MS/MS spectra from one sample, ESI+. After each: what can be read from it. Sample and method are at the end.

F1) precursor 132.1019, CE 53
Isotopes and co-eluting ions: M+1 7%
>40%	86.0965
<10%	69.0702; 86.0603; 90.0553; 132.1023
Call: Tentatively Leucine, CC(C)CC(N)C(=O)O or a related isomer (C6H13NO2, [M+H]+). Retention time: 28.0 min.
Ranked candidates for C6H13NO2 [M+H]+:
- Leucine, CC(C)CC(N)C(=O)O, p=0.54
- Isoleucine, CCC(C)C(N)C(=O)O, p=0.06
- other, p=0.40
Peaks:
- 132.1023: precursor
- 90.0553: C3H8NO2+ (loss of C3H6)
- 86.0965: C5H12N+ (loss of CH2O2)
- 69.0702: C5H9+ (loss of CH5NO2)

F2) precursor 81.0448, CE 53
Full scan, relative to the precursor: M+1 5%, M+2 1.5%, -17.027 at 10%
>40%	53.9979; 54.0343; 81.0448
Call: Ion formula probably C4H5N2+. Retention time: 27.9 min.
Ranked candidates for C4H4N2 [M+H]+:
- Pyrimidine, c1cncnc1, p=0.33
- Pyrazine, c1cnccn1, p=0.08
- Pyridazine, c1ccnnc1, p=0.04
- other, p=0.55
Peaks:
- 81.0448: precursor
- 54.0343: C3H4N+ (loss of HCN)

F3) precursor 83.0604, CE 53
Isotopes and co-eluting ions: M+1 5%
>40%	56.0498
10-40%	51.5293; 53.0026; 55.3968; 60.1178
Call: Likely formula C4H6N2 ([M+H]+, ion C4H7N2+). Retention time: 27.9 min.

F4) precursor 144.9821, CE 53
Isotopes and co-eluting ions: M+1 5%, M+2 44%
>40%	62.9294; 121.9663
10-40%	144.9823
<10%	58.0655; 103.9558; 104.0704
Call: Reads as inorganic or metal-containing ion. Retention time: 28.0 min.

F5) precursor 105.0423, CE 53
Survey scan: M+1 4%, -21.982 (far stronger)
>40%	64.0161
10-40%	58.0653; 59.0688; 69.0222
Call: Ion formula probably C4H6N2Na+. A better scan would help confirm this. Retention time: 27.9 min.
Peaks:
- 64.0161: C2H3NNa+ (loss of C2H3N)

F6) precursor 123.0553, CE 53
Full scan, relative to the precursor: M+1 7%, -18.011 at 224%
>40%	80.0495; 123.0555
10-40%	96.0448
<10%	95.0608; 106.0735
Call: [M+H]+ of C6H6N2O, probably Nicotinamide, NC(=O)c1cccnc1. Retention time: 28.0 min.
Ranked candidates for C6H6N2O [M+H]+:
- Nicotinamide, NC(=O)c1cccnc1, p=0.88
- Isonicotinamide, NC(=O)c1ccncc1, p=0.04
- other, p=0.08
Peaks:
- 123.0555: precursor
- 96.0448: C5H6NO+ (loss of HCN)
- 95.0608: C5H7N2+ (loss of CO)
- 80.0495: C5H6N+ (loss of HNCO)

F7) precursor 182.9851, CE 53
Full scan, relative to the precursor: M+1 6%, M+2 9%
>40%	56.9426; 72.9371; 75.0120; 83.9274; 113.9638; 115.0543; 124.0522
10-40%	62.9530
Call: Reads as inorganic or metal-containing ion. Retention time: 27.9 min.

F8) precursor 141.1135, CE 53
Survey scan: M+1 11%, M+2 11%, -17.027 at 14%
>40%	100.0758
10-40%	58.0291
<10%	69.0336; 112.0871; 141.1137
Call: Ion formula probably C6H13N4+. Retention time: 28.0 min.

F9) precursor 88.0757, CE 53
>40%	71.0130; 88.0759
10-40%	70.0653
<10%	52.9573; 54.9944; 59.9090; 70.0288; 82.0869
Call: The ion is C4H10NO+. A better scan would help confirm this. The spectrum may be mixed. Retention time: 28.0 min.

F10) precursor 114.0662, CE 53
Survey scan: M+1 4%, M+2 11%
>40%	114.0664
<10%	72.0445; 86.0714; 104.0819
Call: [M+H]+ of C4H7N3O, probably Creatinine, CN1CC(=O)NC1=N. Retention time: 28.0 min.
Ranked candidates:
- Creatinine, CN1CC(=O)NC1=N as [M+H]+, p=0.71
- Creatine, CN(CC(=O)O)C(=N)N as [M+H-H2O]+, p=0.05
- other, p=0.24
Peaks:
- 114.0664: precursor
- 86.0714: C3H8N3+ (loss of CO)
- 72.0445: C3H6NO+ (loss of CH2N2)

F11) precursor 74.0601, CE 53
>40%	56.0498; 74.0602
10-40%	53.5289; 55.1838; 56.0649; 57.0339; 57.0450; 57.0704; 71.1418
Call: Likely formula C3H7NO ([M+H]+, ion C3H8NO+). The spectrum may be mixed. Retention time: 27.9 min.

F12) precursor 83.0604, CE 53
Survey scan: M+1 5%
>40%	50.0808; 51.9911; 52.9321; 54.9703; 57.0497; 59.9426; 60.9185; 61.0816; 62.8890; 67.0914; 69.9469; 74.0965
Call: The ion is C4H7N2+. A better scan would help confirm this. Much of the strong signal is not assigned to this ion. Retention time: 27.9 min.

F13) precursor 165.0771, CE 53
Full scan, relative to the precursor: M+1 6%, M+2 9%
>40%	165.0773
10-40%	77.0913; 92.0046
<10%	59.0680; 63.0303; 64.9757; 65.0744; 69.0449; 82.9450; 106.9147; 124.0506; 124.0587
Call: The ion is C7H9N4O+. A better scan would help confirm this. Retention time: 27.9 min.

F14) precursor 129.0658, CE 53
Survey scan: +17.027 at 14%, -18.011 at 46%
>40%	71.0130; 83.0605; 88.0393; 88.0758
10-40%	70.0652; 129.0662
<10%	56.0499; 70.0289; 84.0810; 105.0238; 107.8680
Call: The ion is C5H9N2O2+. Class: Carboxylic acids and derivatives. Retention time: 27.9 min.
Peaks:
- 129.0662: precursor
- 88.0393: C3H6NO2+ (loss of C2H3N)
- 83.0605: C4H7N2+ (loss of CH2O2)
- 71.0130: C3H3O2+ (loss of C2H6N2)
- 70.0652: C4H8N+ (loss of CHNO2)
- 70.0289: C3H4NO+ (loss of C2H5NO)
- 56.0499: C3H6N+ (loss of C2H3NO2)

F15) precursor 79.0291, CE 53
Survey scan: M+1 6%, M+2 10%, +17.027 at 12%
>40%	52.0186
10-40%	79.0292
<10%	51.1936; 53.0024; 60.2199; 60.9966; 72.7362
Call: Likely formula C4H2N2 ([M+H]+, ion C4H3N2+). Retention time: 28.0 min.
Peaks:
- 79.0292: precursor
- 52.0186: C3H2N+ (loss of HCN)

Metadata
Mass spectrometer: Thermo Q Exactive Orbitrap
Preparation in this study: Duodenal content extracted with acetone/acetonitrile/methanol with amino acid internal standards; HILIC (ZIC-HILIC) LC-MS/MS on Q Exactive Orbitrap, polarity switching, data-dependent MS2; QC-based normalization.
Run type: pooled QC
Run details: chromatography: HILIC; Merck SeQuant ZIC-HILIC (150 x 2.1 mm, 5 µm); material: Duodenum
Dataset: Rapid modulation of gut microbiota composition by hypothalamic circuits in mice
